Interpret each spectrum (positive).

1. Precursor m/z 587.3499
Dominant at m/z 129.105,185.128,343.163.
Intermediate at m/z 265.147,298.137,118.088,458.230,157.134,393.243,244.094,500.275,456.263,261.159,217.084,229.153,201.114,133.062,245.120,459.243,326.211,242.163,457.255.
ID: Small ions: 118.088 C5H12NO2+. No confident formula. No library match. Elutes at 4.5 min.

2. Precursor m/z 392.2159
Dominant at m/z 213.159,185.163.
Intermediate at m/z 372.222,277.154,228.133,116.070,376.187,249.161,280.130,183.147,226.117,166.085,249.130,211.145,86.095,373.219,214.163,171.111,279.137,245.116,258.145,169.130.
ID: Small ions: 116.070 C5H10NO2+, 86.095 C5H12N+. No confident formula. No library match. Elutes at 2.2 min.

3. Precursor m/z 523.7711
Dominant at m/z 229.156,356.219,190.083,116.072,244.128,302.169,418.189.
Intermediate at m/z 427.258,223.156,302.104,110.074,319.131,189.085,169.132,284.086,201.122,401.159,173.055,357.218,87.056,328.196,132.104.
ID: Small ions: 116.072 C5H10NO2+, 87.056 C3H7N2O+. No confident formula. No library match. Elutes at 3.2 min.

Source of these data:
Sample origin: Staphylococcus epidermidis
Acquired on: maXis
Sample metadata: setting: healthy human skin isolate; medium: Tryptic Soy Broth; material: bacterial culture supernatant extract; extract: methanol
Dataset: Staphylococcus healthy skin isolates
